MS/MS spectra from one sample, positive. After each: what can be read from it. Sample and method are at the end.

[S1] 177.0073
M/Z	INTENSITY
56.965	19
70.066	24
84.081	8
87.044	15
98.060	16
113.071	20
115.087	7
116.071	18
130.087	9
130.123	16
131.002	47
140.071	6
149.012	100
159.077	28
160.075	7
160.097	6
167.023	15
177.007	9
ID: Likely metal adduct ion. Confidence 0.65. Retention time: 0.3 min.

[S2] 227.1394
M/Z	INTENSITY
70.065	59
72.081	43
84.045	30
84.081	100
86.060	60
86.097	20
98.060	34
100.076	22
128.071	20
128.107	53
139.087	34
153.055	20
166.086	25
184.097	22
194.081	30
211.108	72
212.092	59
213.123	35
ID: Ion formula probably C11H19N2O3+. Confidence 0.59. Retention time: 0.4 min.
Fragment ions: m/z 70.065 C4H8N+ | m/z 72.081 C4H10N+ | m/z 84.045 C4H6NO+ | m/z 84.081 C5H10N+ | m/z 86.060 C4H8NO+ | m/z 86.097 C5H12N+ | m/z 98.060 C5H8NO+ | m/z 100.076 C5H10NO+ | m/z 128.071 C6H10NO2+ | m/z 128.107 C7H14NO+ | m/z 139.087 C7H11N2O+ | m/z 153.055 C8H9O3+ | m/z 166.086 C9H12NO2+ | m/z 184.097 C9H14NO3+ | m/z 211.108 C10H15N2O3+ | m/z 213.123 C10H17N2O3+

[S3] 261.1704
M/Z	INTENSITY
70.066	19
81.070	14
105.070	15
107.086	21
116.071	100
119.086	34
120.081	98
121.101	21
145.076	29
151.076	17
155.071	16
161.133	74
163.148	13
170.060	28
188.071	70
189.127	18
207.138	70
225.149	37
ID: Mass differences fit 2 H2O to 225.149, 3 H2O to 207.138. Small ions: 145.076 C9H9N2+, 120.081 C8H10N+, 81.070 C6H9+, 70.066 C4H8N+. Retention time: 2.0 min.

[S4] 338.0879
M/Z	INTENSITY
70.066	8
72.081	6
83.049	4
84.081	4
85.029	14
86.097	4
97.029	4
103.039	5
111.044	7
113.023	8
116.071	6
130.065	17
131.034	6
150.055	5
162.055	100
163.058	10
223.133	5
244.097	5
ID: Ion formula probably C15H16NO8+. Confidence 0.57. Retention time: 2.1 min.
Fragment ions: m/z 70.066 C4H8N+ | m/z 72.081 C4H10N+ | m/z 84.081 C5H10N+ | m/z 85.029 C4H5O2+ | m/z 97.029 C5H5O2+ | m/z 103.039 C4H7O3+ | m/z 111.044 C6H7O2+ | m/z 113.023 C5H5O3+ | m/z 116.071 C5H10NO2+ | m/z 130.065 C9H8N+ | m/z 131.034 C5H7O4+ | m/z 150.055 C8H8NO2+ | m/z 162.055 C9H8NO2+

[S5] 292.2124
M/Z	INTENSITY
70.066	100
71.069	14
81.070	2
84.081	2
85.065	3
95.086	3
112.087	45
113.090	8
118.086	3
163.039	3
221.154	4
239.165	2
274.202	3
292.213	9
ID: Ion formula probably C14H30NO5+. Confidence 0.51. Retention time: 2.2 min.
Fragment ions: m/z 70.066 C4H8N+ | m/z 292.213 C14H30NO5+ (precursor)

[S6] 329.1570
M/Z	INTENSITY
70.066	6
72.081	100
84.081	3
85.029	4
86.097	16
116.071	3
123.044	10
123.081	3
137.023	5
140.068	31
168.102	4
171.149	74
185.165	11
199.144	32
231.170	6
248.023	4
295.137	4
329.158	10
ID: Ion formula probably C12H21N6O5+. The call may need more than this one scan. Confidence 0.73. Retention time: 2.3 min.
Fragment ions: m/z 70.066 C4H8N+ | m/z 72.081 C4H10N+ | m/z 86.097 C5H12N+ | m/z 123.044 C7H7O2+ | m/z 137.023 C7H5O3+ | m/z 168.102 C9H14NO2+ | m/z 171.149 C9H19N2O+ | m/z 185.165 C10H21N2O+ | m/z 199.144 C10H19N2O2+ | m/z 329.158 C12H21N6O5+ (precursor)

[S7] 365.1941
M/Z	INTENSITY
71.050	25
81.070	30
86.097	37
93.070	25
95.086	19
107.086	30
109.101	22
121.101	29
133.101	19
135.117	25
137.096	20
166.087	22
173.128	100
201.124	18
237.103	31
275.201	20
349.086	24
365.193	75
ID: Small ions: 173.128 C8H17N2O2+, 166.087 C9H12NO2+, 137.096 C9H13O+, 135.117 C10H15+, 133.101 C10H13+, 109.101 C8H13+, 107.086 C8H11+, 95.086 C7H11+, 93.070 C7H9+, 86.097 C5H12N+, 81.070 C6H9+, 71.050 C4H7O+. Retention time: 2.6 min.

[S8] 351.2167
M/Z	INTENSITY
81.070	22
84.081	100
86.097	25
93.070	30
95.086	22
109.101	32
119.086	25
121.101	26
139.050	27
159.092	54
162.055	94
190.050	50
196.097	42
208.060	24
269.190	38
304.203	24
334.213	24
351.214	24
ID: Small ions: 159.092 C10H11N2+, 139.050 C6H7N2O2+, 119.086 C9H11+, 109.101 C8H13+, 95.086 C7H11+, 93.070 C7H9+, 86.097 C5H12N+, 84.081 C5H10N+, 81.070 C6H9+. Retention time: 2.8 min.

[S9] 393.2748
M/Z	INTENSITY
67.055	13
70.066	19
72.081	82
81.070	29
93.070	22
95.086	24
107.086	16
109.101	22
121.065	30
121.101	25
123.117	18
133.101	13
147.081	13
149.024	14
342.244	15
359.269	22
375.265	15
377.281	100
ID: Ion formula probably C22H37N2O4+. Confidence 0.70. Retention time: 2.9 min.
Fragment ions: m/z 67.055 C5H7+ | m/z 70.066 C4H8N+ | m/z 72.081 C4H10N+ | m/z 81.070 C6H9+ | m/z 93.070 C7H9+ | m/z 95.086 C7H11+ | m/z 107.086 C8H11+ | m/z 109.101 C8H13+ | m/z 121.065 C8H9O+ | m/z 123.117 C9H15+ | m/z 133.101 C10H13+ | m/z 147.081 C10H11O+ | m/z 149.024 C8H5O3+ | m/z 375.265 C22H35N2O3+

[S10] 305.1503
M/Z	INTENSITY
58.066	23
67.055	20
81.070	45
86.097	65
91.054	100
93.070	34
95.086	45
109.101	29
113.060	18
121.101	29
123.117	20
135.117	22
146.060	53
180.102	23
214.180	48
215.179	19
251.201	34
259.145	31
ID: C16H21N2O4+; most likely C16H20N2O4 as [M+H]+. No structure assigned. Class: Carboxylic acids and derivatives. Confidence 0.89. Retention time: 3.2 min.
Fragment ions: m/z 58.066 C3H8N+ | m/z 67.055 C5H7+ | m/z 81.070 C6H9+ | m/z 86.097 C5H12N+ | m/z 91.054 C7H7+ | m/z 93.070 C7H9+ | m/z 95.086 C7H11+ | m/z 109.101 C8H13+ | m/z 113.060 C6H9O2+ | m/z 123.117 C9H15+ | m/z 135.117 C10H15+ | m/z 146.060 C9H8NO+ | m/z 180.102 C10H14NO2+ | m/z 259.145 C15H19N2O2+
Ranked candidates for C16H20N2O4 [M+H]+: CCC(C)C(NC(=O)CC1C(=O)Nc2ccccc21)C(=O)O (in silico) 0.12 | not listed 0.88

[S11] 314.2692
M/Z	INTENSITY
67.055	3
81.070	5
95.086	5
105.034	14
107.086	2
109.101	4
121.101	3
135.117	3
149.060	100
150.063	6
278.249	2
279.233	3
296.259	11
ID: Ion formula C18H36NO3+; adduct and structure open. Retention time: 3.3 min.

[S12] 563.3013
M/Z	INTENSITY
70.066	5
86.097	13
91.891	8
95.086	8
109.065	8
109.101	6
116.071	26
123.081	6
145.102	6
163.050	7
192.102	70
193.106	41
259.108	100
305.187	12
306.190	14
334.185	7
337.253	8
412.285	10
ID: Small ions: 145.102 C11H13+, 123.081 C8H11O+, 116.071 C5H10NO2+, 109.101 C8H13+, 109.065 C7H9O+, 95.086 C7H11+, 86.097 C5H12N+, 70.066 C4H8N+. Retention time: 3.4 min.

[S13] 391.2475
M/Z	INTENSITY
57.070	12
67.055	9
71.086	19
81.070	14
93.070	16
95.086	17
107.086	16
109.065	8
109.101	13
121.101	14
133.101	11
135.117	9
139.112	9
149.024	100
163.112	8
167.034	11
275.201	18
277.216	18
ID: Ion formula probably C23H35O5+. Confidence 0.68. Retention time: 3.5 min.
Fragment ions: m/z 57.070 C4H9+ | m/z 67.055 C5H7+ | m/z 71.086 C5H11+ | m/z 81.070 C6H9+ | m/z 93.070 C7H9+ | m/z 95.086 C7H11+ | m/z 107.086 C8H11+ | m/z 109.065 C7H9O+ | m/z 109.101 C8H13+ | m/z 133.101 C10H13+ | m/z 135.117 C10H15+ | m/z 139.112 C9H15O+ | m/z 149.024 C8H5O3+ | m/z 163.112 C11H15O+ | m/z 167.034 C8H7O4+ | m/z 275.201 C18H27O2+ | m/z 277.216 C18H29O2+

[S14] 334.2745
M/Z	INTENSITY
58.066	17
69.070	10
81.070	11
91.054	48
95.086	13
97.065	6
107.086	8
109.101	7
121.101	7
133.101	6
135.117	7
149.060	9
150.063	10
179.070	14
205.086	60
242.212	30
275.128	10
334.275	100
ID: Ion formula probably C21H36NO2+. Confidence 0.86. Retention time: 3.7 min.
Fragment ions: m/z 58.066 C3H8N+ | m/z 69.070 C5H9+ | m/z 81.070 C6H9+ | m/z 91.054 C7H7+ | m/z 95.086 C7H11+ | m/z 97.065 C6H9O+ | m/z 107.086 C8H11+ | m/z 109.101 C8H13+ | m/z 133.101 C10H13+ | m/z 135.117 C10H15+ | m/z 149.060 C9H9O2+ | m/z 242.212 C14H28NO2+ | m/z 334.275 C21H36NO2+ (precursor)
Ranked candidates for C21H32O2 [M+NH4]+: pregnenolone, CC(=O)C1CCC2C3CC=C4CC(O)CCC4(C)C3CCC12C 0.13 | 5beta-pregnan-3,20-dione, CC(=O)C1CCC2C3CCC4CC(=O)CCC4(C)C3CCC12C 0.06 | not listed 0.81

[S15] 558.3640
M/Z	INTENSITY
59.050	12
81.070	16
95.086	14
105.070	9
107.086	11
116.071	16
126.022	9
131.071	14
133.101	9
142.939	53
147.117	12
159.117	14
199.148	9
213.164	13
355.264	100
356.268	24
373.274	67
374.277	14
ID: C29H52NO9+; most likely C29H48O9 as [M+NH4]+. No structure assigned. Much of the strong signal is not assigned to this ion. Retention time: 3.9 min.

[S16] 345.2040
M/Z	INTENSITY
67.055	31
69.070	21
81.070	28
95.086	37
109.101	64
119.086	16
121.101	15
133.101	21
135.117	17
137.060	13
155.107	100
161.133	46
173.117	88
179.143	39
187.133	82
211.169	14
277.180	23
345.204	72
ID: Ion formula probably C19H30NaO4+. Confidence 0.73. Retention time: 5.0 min.
Fragment ions: m/z 67.055 C5H7+ | m/z 69.070 C5H9+ | m/z 81.070 C6H9+ | m/z 95.086 C7H11+ | m/z 109.101 C8H13+ | m/z 119.086 C9H11+ | m/z 133.101 C10H13+ | m/z 135.117 C10H15+ | m/z 137.060 C8H9O2+ | m/z 155.107 C9H15O2+ | m/z 161.133 C12H17+ | m/z 173.117 C9H17O3+ | m/z 179.143 C12H19O+ | m/z 187.133 C10H19O3+ | m/z 211.169 C13H23O2+ | m/z 277.180 C17H25O3+ | m/z 345.204 C19H30NaO4+ (precursor)

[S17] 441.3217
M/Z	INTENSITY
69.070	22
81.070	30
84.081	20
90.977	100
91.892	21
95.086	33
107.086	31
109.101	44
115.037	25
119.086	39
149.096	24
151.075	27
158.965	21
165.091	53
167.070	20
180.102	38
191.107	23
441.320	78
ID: Small ions: 149.096 C10H13O+, 119.086 C9H11+, 109.101 C8H13+, 107.086 C8H11+, 95.086 C7H11+, 84.081 C5H10N+, 81.070 C6H9+, 69.070 C5H9+. Retention time: 5.5 min.

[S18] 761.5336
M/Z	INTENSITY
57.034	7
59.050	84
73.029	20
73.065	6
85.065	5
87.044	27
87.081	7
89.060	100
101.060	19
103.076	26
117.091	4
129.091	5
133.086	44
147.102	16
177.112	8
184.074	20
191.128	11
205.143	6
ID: Small ions: 147.102 C7H15O3+, 133.086 C6H13O3+, 129.091 C7H13O2+, 103.076 C5H11O2+, 101.060 C5H9O2+, 89.060 C4H9O2+, 87.081 C5H11O+, 87.044 C4H7O2+, 85.065 C5H9O+, 73.065 C4H9O+, 73.029 C3H5O2+, 59.050 C3H7O+, 57.034 C3H5O+. Retention time: 6.7 min.

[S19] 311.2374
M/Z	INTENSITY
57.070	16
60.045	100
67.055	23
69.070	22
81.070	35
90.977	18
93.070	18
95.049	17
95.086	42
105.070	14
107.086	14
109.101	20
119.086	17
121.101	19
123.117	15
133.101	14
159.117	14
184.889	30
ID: Small ions: 159.117 C12H15+, 133.101 C10H13+, 123.117 C9H15+, 119.086 C9H11+, 109.101 C8H13+, 107.086 C8H11+, 105.070 C8H9+, 95.086 C7H11+, 95.049 C6H7O+, 93.070 C7H9+, 81.070 C6H9+, 69.070 C5H9+, 67.055 C5H7+, 60.045 C2H6NO+, 57.070 C4H9+. Retention time: 6.9 min.

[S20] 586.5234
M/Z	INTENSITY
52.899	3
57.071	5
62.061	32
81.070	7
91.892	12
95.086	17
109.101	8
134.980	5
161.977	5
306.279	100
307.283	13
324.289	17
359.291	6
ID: Tentative formulas, best first: C35H72NO3S+ (66% of fragment height). Small ions: 109.101 C8H13+, 95.086 C7H11+, 81.070 C6H9+, 62.061 C2H8NO+. Retention time: 7.9 min.

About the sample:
Organism or sample type: Mus musculus
Acquired on: Q Exactive
Material: feces
Method: C18 positive mode DDA Q Exactive
Project: Maternal Infant Mouse Antibiotics
Tags: antibiotics, milk
Repository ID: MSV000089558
